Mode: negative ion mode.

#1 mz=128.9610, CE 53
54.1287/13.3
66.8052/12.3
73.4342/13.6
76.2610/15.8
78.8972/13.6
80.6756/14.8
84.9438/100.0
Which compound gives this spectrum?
Likely inorganic or metal-containing ion. A better scan would help confirm this. The spectrum may be mixed. RT = 1445 s

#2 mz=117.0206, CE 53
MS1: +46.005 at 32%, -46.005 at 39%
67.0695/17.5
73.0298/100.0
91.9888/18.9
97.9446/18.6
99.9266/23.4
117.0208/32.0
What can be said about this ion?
Losses from the precursor: CO2 to 73.0298. Low-mass fragments fit 73.0298 C3H5O2-. RT = 1451 s

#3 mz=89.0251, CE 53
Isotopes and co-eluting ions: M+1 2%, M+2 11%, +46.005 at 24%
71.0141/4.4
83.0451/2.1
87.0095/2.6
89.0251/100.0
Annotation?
Best ion formula, uncertain: C3H5O3-. RT = 1441 s

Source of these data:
Sample origin: Mus musculus
Mass spectrometer: Thermo Q Exactive Orbitrap
Preparation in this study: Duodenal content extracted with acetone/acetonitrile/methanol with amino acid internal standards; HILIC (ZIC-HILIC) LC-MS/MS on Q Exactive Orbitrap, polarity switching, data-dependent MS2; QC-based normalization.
This injection: time: 4 h after injection; material: duodenum intestinal content; dose: 3 µg per mouse; treatment: intracerebroventricular leptin; treatment group: Leptin
Dataset: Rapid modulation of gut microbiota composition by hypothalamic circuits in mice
